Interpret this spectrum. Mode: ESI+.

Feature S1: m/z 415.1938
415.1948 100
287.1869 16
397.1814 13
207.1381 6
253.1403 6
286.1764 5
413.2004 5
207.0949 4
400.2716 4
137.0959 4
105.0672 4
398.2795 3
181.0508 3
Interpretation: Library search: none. No formula scored well. Losses from the precursor: H2O to 397.1814, C6H10O5 to 253.1403. By mass alone: 137.0959 C9H13O+. Observed at 5.1 min.

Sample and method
Source given for the study: food metagenome
Instrument: maXis
Preparation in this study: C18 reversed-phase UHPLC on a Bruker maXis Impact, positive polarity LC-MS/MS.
Run details: setting: food; method: maXis Impact C18 RP-UHPLC positive mode; material: Raw Honey
Study: GFOP CMI workshop test data
MassIVE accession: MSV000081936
